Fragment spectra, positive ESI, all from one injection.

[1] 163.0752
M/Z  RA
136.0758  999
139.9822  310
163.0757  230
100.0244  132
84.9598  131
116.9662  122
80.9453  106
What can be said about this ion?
Ion formula probably C10H11O2+. Some main peaks are unassigned, so the spectrum may be mixed. Observed at 185 s.

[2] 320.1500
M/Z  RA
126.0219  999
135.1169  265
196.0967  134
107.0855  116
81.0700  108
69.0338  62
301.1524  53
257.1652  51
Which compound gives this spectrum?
Small ions: 135.1169 C10H15+, 107.0855 C8H11+, 81.0700 C6H9+, 69.0338 C4H5O+. No formula scored well. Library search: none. Observed at 186 s.

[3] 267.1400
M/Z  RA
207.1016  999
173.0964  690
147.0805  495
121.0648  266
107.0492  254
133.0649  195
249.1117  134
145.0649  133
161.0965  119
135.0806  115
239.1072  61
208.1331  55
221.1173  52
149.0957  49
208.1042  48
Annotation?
Small ions: 135.0806 C9H11O+, 121.0648 C8H9O+, 107.0492 C7H7O+. No formula scored well. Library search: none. Observed at 193 s.

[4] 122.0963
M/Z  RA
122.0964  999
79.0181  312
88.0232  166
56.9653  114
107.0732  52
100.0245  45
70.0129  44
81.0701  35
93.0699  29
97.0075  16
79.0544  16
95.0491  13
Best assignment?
Composition C8H12N+; not identified further. A better scan would help confirm this. Observed at 193 s.

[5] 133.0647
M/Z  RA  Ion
133.0648  999  precursor
105.0700  493  C8H9+ (CO lost)
72.9374  115
91.0545  102  C7H7+ (C2H2O lost)
90.9479  45
86.0966  43
79.0546  28  C6H7+ (C3H2O lost)
103.0543  23  C8H7+ (CH2O lost)
106.0737  22
73.9381  21
Identity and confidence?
Composition C9H9O+; not identified further. A better scan would help confirm this. Estimated probability 0.98. Observed at 194 s.
Possible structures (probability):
indan-2-one, O=C1Cc2ccccc2C1 as [M+H]+, p=0.05
Phenylacetylcarbinol, CC(=O)C(O)c1ccccc1 as [M+H-H2O]+, p=0.05
other, p=0.90

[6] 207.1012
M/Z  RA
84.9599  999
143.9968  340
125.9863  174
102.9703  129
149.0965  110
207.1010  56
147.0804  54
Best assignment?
Likely calcium adduct ion: CaC6H19N2O3+. Estimated probability 0.75. Observed at 194 s.

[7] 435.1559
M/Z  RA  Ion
435.1551  999  precursor
271.2065  129
299.1993  119  C18H28NaO2+
86.0963  82  C5H12N+
72.0809  81  C4H10N+
253.1937  75
300.9958  69
208.0427  56  C10H10NO2S+
151.9368  55
What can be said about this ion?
Ion C19H28N2NaO6S+, likely [M+Na]+ of C19H28N2O6S; structure open. A better scan would help confirm this. Estimated probability 0.83. Observed at 195 s.
Possible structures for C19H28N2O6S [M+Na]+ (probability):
CC(C)(CO)C(O)C(=O)NCCC(=O)NCCSC(=O)C(O)c1ccccc1 (in silico), p=0.13
CC(C)(CO)C(O)C(=O)NCCC(=O)NCCSC(=O)Cc1ccc(O)cc1 (in silico), p=0.04
other, p=0.83

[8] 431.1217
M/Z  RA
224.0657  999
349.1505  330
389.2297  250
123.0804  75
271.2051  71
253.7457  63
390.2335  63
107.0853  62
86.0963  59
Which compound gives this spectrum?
Small ions: 123.0804 C8H11O+, 107.0853 C8H11+, 86.0963 C5H12N+. No formula scored well. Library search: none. Observed at 198 s.

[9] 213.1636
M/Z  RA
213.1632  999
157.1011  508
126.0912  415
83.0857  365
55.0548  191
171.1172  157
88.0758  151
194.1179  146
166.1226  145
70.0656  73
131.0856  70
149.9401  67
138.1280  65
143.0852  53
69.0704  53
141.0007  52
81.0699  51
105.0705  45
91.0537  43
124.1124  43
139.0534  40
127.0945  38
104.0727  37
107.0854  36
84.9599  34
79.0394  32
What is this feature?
Mass differences fit C3H6 to 171.1172, C4H8 to 157.1011. Small ions: 171.1172 C13H15+, 157.1011 C12H13+, 143.0852 C11H11+, 131.0856 C10H11+, 107.0854 C8H11+, 105.0705 C8H9+, 91.0537 C7H7+, 83.0857 C6H11+, 81.0699 C6H9+, 69.0704 C5H9+, 55.0548 C4H7+. No formula scored well. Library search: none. Observed at 199 s.

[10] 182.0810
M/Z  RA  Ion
164.0706  999  C9H10NO2+ (H2O lost)
136.0757  980  C8H10NO+ (CH2O2 lost)
113.9637  255
72.9374  159
131.9743  118
140.0685  110
116.9718  103
141.9590  98
118.9671  90
159.9694  81
165.0746  52
140.9516  50
90.9481  48
Best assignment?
Ion C9H12NO3+, likely [M+H]+ of C9H11NO3; structure open. Estimated probability 0.86. Observed at 208 s.
Possible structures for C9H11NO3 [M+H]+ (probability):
Tyrosine, NC(Cc1ccc(O)cc1)C(=O)O, p=0.13
other, p=0.87

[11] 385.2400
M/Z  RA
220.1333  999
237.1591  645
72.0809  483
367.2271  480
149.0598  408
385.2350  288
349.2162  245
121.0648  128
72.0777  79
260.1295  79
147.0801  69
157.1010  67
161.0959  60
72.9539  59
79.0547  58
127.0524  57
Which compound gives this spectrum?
Small ions: 157.1010 C12H13+, 121.0648 C8H9O+, 79.0547 C6H7+, 72.0809 C4H10N+. No formula scored well. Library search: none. Observed at 209 s.

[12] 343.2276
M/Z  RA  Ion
215.1796  999  C16H23+
133.1013  242  C10H13+
343.2277  182  precursor
97.1013  137  C7H13+
159.1167  133  C12H15+
145.1006  75  C11H13+
119.0855  72  C9H11+
147.1167  68  C11H15+
216.1814  64
81.0699  56  C6H9+
297.1515  52
325.2142  51
135.1179  46  C10H15+
131.0850  45  C10H11+
95.0854  45  C7H11+
227.1291  41
135.0804  40  C9H11O+
Identity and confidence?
Ion formula probably C22H31O3+. Estimated probability 0.85. Observed at 217 s.

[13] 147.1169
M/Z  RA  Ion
147.1170  999  precursor
123.9644  632
119.0855  549  C9H11+ (C2H4 lost)
105.0699  454  C8H9+ (C3H6 lost)
124.0149  328
91.0543  281  C7H7+ (C4H8 lost)
128.9510  74
84.0809  60
72.0812  54
106.0650  52
64.9277  44
88.9525  39
69.0347  34
105.9539  33
125.0176  30
91.9870  30
104.1234  30
97.0076  30
55.0548  28  C4H7+ (C7H8 lost)
What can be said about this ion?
Ion formula probably C11H15+. Estimated probability 0.89. Observed at 217 s.

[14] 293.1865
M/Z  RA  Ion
168.1019  999  C9H14NO2+
108.0809  290  C7H10N+
150.0914  121  C9H12NO+
107.0493  74  C7H7O+
126.0916  69  C7H12NO+
147.0803  66  C10H11O+
229.1593  57
275.1732  53
Best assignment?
Ion formula probably C16H25N2O3+. A better scan would help confirm this. Estimated probability 0.89. Observed at 220 s.

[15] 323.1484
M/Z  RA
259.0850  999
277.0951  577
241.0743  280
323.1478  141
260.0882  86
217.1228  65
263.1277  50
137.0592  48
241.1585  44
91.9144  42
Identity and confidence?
Composition C17H23O6+; not identified further. A better scan would help confirm this. Some main peaks are unassigned, so the spectrum may be mixed. Observed at 223 s.

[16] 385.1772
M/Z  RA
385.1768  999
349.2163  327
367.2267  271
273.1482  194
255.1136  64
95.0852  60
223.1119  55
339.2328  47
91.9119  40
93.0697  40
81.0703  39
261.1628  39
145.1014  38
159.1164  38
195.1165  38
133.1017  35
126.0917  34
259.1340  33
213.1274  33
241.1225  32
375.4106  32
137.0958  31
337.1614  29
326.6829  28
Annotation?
Ion formula probably C21H30KO4+. This ion alone may not settle the call. Observed at 225 s.

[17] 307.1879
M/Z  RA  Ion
167.1067  999  C10H15O2+
182.1176  938
107.0858  628  C8H11+
307.1911  599  precursor
289.1794  447  C18H25O3+ (H2O lost)
261.1853  347  C17H25O2+ (CH2O2 lost)
121.1012  157  C9H13+
122.0965  151
215.1446  136
247.1763  129
149.0959  124  C10H13O+
159.1168  109  C12H15+
217.1588  105  C15H21O+ (C3H6O3 lost)
109.1010  86  C8H13+
175.1129  81
191.1433  81  C13H19O+
93.0699  80  C7H9+
133.1019  76  C10H13+
83.0857  72  C6H11+
55.0546  71  C4H7+
168.1091  68
114.9523  66
158.8506  62
Annotation?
Ion formula probably C18H27O4+. Estimated probability 0.80. Observed at 226 s.

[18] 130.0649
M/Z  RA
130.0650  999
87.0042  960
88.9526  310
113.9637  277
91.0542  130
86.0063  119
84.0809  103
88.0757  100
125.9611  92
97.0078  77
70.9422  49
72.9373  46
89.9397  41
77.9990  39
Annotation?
Ion formula probably C9H8N+. This ion alone may not settle the call. Some main peaks are unassigned, so the spectrum may be mixed. Observed at 226 s.

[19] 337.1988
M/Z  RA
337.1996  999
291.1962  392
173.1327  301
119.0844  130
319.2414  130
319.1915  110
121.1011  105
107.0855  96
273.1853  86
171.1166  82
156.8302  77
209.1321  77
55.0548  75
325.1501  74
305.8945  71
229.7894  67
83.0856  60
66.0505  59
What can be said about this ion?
Small ions: 173.1327 C13H17+, 171.1166 C13H15+, 121.1011 C9H13+, 107.0855 C8H11+, 83.0856 C6H11+, 55.0548 C4H7+. No formula scored well. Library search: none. Observed at 227 s.

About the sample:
Sample origin: Rattus norvegicus
Instrument: Q Exactive
Preparation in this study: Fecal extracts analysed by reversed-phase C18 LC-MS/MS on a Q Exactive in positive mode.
Sample metadata: material: feces; treatment: prebiotic diet; setting: normal light-dark cycle
Dataset: ONR Primary - Rat - fecal
Tags: ONR, Stool, metabolomics, sleep, GNPS
MassIVE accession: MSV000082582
